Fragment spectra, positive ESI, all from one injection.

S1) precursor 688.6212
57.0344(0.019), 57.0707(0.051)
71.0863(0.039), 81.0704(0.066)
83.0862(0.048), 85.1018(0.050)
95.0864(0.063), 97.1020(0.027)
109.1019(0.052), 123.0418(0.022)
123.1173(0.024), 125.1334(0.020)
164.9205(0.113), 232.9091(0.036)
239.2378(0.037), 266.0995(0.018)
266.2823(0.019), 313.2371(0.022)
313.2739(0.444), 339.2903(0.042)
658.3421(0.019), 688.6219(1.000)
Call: Small ions: 123.1173 C9H15+, 109.1019 C8H13+, 85.1018 C6H13+, 83.0862 C6H11+, 81.0704 C6H9+. Formula: undetermined. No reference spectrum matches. Retention 6.9 min.

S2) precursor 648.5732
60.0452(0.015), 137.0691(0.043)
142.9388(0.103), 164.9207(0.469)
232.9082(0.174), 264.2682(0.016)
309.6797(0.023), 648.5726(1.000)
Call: Ion formula probably C39H79NNaO2S+. This ion alone may not settle the call. Retention 7.0 min.

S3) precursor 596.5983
57.0708(0.116) C4H9+, 60.0452(0.436) C2H6NO+
67.0551(0.158) C5H7+, 69.0706(0.134) C5H9+
70.0659(0.128) C4H8N+, 81.0706(0.248) C6H9+
83.0862(0.143) C6H11+, 95.0861(0.315) C7H11+
97.1016(0.122) C7H13+, 109.1016(0.148) C8H13+
144.9342(0.071), 238.2528(0.331) C16H32N+
256.2635(0.433) C16H34NO+, 266.2843(0.196) C18H36N+
274.2739(0.113) C16H36NO2+, 284.2947(0.546) C18H38NO+
294.3158(0.204) C20H40N+, 302.3052(0.072) C18H40NO2+
312.3262(0.478) C20H42NO+, 340.3573(0.351) C22H46NO+
578.5878(1.000) C38H76NO2+ (H2O lost), 596.5996(0.157) precursor
Call: Likely formula C38H77NO3 ([M+H]+, ion C38H78NO3+). Retention 7.2 min.

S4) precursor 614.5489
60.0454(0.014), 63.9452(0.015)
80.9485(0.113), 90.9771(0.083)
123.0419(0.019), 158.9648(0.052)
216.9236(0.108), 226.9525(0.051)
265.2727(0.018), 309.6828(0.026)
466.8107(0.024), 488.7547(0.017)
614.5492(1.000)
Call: Reads as inorganic or metal-containing ion. Retention 7.5 min.

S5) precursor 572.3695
60.0452(0.306) C2H6NO+, 64.9781(0.034)
69.0707(0.035), 86.0971(0.142) C5H12N+
95.0861(0.036), 97.1017(0.036)
104.1075(1.000) C5H14NO+, 146.9819(0.145) C2H5NaO4P+
184.0735(0.148), 252.2696(0.039)
264.2690(0.156) C18H34N+, 265.2529(0.039)
272.2580(0.032), 282.2793(0.346) C18H36NO+
300.2896(0.091) C18H38NO2+, 367.3210(0.031)
513.2963(0.252) C25H47NaO7P+ (C3H9N lost), 536.5038(0.033)
554.5142(0.206), 572.3714(0.085) precursor
Call: Likely formula C28H56NO7P ([M+Na]+, ion C28H56NNaO7P+). Retention 7.8 min.

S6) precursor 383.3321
71.0861(0.063) C5H11+, 80.9486(0.081)
81.0705(0.173) C6H9+, 83.0864(0.055) C6H11+
93.0702(0.048) C7H9+, 95.0860(0.140) C7H11+
97.1014(0.059) C7H13+, 109.1017(0.067) C8H13+
121.1010(0.042) C9H13+, 123.1178(0.058) C9H15+
135.1172(0.073) C10H15+, 147.0291(0.041)
149.1325(0.050) C11H17+, 161.0961(0.081) C11H13O+
161.1321(0.040) C12H17+, 163.1482(0.049) C12H19+
175.1116(0.055) C12H15O+, 232.9265(0.047)
247.2425(0.112) C18H31+ (C9H12O lost), 250.1786(0.051)
336.8945(0.049), 383.3313(1.000) precursor
Call: Ion formula probably C27H43O+. Retention 8.0 min.
Candidates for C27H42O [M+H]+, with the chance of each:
  Cholest-4,6-Dien-3-One, CC(C)CCCC(C)C1CCC2C3C=CC4=CC(=O)CCC4(C)C3CCC12C: 0.13
  CC(C)CCCC(C)C1CCC2C3=CC=C4CC(=O)CCC4(C)C3CCC21C: 0.03
  something else: 0.84

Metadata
Sample origin: Mus musculus
MS platform: Q Exactive
Sample: genotype: ApoE knockout; treatment: no spike-in; material: feces
Data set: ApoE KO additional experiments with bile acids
Tags: Fecal, Mice, Bile acids
MassIVE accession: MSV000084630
